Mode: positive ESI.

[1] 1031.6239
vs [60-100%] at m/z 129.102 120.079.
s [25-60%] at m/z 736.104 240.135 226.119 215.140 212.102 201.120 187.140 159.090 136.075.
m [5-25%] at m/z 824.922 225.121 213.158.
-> Tentative composition C47H98N2NaO16P2+. Another ion of the same compound would help confirm this. tR 6.7 min.
Annotated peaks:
201.120 C7H18N2NaO3+
136.075 C8H10NO+

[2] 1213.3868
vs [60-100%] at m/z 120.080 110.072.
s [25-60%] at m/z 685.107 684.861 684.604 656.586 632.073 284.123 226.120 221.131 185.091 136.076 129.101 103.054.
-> No confident match or formula. tR 6.7 min.

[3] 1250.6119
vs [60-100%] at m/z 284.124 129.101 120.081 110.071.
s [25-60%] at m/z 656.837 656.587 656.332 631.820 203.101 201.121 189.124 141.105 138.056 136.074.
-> Ion C68H84N9O14+, likely [2M+NH4]+ of C34H40N4O7; structure open. Class: Tetrapyrroles and derivatives. Another ion of the same compound would help confirm this. tR 6.8 min.
Annotated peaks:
189.124 C8H17N2O3+
138.056 C7H8NO2+
110.071 C5H8N3+

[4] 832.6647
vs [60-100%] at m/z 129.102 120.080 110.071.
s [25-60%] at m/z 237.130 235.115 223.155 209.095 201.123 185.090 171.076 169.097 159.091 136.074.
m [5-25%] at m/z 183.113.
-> No confident match or formula. tR 6.9 min.

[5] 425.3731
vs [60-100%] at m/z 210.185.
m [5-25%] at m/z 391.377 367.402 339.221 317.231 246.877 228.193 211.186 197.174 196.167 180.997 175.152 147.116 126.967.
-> Tentative composition C25H49N2O3+. A better scan would help confirm this. tR 7.5 min.
Annotated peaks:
210.185 C13H24NO+
196.167 C12H22NO+
147.116 C11H15+

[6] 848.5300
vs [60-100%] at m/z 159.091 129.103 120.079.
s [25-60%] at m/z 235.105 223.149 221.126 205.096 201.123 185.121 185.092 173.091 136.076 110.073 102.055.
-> Small ions: 102.055 C4H8NO2+. tR 7.6 min.

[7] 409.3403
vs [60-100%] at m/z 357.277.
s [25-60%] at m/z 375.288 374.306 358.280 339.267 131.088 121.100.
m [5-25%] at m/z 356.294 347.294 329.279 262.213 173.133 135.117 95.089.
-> Tentative composition C24H45N2O3+. tR 8.2 min.
Annotated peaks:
374.306 C24H40NO2+ loss of H2O + NH3
356.294 C24H38NO+ loss of 2 H2O + NH3
347.294 C23H39O2+ loss of CH6N2O
339.267 C19H35N2O3+ loss of C5H10
329.279 C18H37N2O3+ loss of C6H8
262.213 C17H28NO+
173.133 C13H17+
135.117 C10H15+
121.100 C9H13+

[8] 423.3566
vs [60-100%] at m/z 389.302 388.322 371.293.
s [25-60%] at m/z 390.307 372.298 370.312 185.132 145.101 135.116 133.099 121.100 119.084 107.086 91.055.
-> Neutral losses: H2O + NH3 to 388.322. Small ions: 107.086 C8H11+. Ranked ion formulas (unconfirmed): C25H47N2O3+ 0.46. tR 8.6 min.

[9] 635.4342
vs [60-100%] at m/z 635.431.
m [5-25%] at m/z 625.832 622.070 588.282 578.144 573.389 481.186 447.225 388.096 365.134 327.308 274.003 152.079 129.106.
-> Tentative composition C31H64NaO11+. Another ion of the same compound would help confirm this. tR 9.1 min.

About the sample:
Sample origin: Homo sapiens
Instrument: maXis
Study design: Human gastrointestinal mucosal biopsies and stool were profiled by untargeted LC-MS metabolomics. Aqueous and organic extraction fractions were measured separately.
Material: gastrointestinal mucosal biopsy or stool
Method: aqueous extract, maXis
Study: Human dataset
Tags: Human, Gastrointestinal tract
Accession: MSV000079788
